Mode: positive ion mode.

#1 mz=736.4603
128.9551: 6.9
129.1057: 8.7
130.0513: 5.6 C5H8NO3+
132.0481: 5.9 C5H10NOS+
162.0255: 25.5 C8H6N2S+•
165.0917: 41.7 C10H13O2+
179.0498: 77.9
217.0810: 7.0 C12H13N2S+
233.0604: 24.9
299.2641: 5.2
308.0934: 100.0
309.0960: 14.4
312.2409: 9.6
325.2065: 4.8 C15H33O5S+
340.2333: 5.6
433.2094: 4.8
577.8159: 5.4
578.3129: 6.9
669.4235: 5.4
733.4513: 5.0
734.4532: 32.4
734.9594: 17.7
Assignment: C39H66N3O8S+; most likely C39H65N3O8S as [M+H]+. No structure assigned. A better scan would help confirm this. Estimated probability 0.70. Retention 8.0 min.

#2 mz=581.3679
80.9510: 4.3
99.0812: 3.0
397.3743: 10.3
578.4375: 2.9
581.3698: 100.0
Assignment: Best ion formula, uncertain: C30H54NaO9+. This ion alone may not settle the call. Retention 8.5 min.

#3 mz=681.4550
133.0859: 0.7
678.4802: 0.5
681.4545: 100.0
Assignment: C36H66NaO10+; most likely C36H66O10 as [M+Na]+. No structure assigned. Likely class: Benzene and substituted derivatives. This ion alone may not settle the call. Estimated probability 0.89. Retention 7.8 min.

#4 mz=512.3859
71.0879: 11.0
81.0719: 11.3
83.0868: 12.6 C6H11+
85.1024: 9.0 C6H13+
89.0628: 6.0
95.0856: 17.2 C7H11+
109.1021: 16.3 C8H13+
117.0943: 5.0
121.1028: 11.0
123.1171: 8.8 C9H15+
135.1176: 9.5 C10H15+
142.0274: 100.0 C2H9NO4P+
147.1169: 11.0 C11H15+
149.1309: 6.4
161.1318: 12.6
239.2360: 29.6
257.2491: 81.2
258.2498: 12.6
259.2483: 6.4
275.2615: 21.5 C19H33N+•
369.3528: 20.7 C27H45+ (C2H10NO4P lost)
509.3316: 6.1
Assignment: C29H55NO4P+; most likely C29H54NO4P as [M+H]+. No structure assigned. A better scan would help confirm this. Estimated probability 0.78. Retention 8.2 min.
Candidates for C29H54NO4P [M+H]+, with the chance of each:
CC(C)CCCC(C)C1CCC2C3CCC4CC(OP(=O)(O)OCCN)CCC4(C)C3CCC12C (in silico): 13%
none of these: 87%

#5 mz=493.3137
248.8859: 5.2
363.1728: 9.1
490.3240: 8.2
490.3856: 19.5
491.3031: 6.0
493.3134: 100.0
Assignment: Best ion formula, uncertain: C26H46NaO7+. This ion alone may not settle the call. Retention 8.1 min.

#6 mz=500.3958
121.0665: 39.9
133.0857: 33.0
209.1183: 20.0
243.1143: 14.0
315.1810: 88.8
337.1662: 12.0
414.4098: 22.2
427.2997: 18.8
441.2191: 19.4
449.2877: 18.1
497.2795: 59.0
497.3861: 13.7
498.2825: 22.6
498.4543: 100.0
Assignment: The ion is C28H54NO6+. A better scan would help confirm this. Much of the strong signal is not assigned to this ion. Retention 7.8 min.

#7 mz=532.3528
109.1029: 6.9
120.9662: 78.8
138.9749: 5.0
149.1384: 6.7
164.0084: 100.0 C2H8NNaO4P+
Assignment: Tentatively CC(C)CCCC(C)C1CCC2C3CC=C4CC(OP(=O)(O)OCCN)CCC4(C)C3CCC12C or a related isomer (C29H52NO4P, [M+Na]+). Likely class: Steroids and steroid derivatives. A better scan would help confirm this. Estimated probability 0.60. Retention 8.0 min.
Candidates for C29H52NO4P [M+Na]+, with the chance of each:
CC(C)CCCC(C)C1CCC2C3CC=C4CC(OP(=O)(O)OCCN)CCC4(C)C3CCC12C: 18%
none of these: 82%

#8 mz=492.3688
243.1218: 8.3 C10H20NaO5+
251.0499: 8.2
292.1900: 61.5 C15H27NNaO3+
293.1939: 21.5
421.3348: 14.1 C26H45O4+ (CH6NNaO lost)
422.3321: 8.0
492.3691: 100.0 C27H51NNaO5+ (precursor)
Assignment: Best ion formula, uncertain: C27H51NNaO5+. A better scan would help confirm this. Estimated probability 0.73. Retention 8.5 min.

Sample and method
Sample origin: Homo sapiens
MS platform: maXis
Preparation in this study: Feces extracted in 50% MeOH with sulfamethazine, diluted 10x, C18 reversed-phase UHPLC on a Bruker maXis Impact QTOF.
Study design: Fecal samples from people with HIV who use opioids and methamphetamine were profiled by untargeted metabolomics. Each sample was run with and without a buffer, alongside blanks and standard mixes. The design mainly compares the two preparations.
Extract: 50% methanol
Method: C18 RP-UHPLC, Bruker maXis Impact
Material: feces
Treatment: with buffer
Clinical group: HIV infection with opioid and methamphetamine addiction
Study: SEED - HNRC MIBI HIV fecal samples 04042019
Tags: CMI, SEED, HIV, fecal, Human
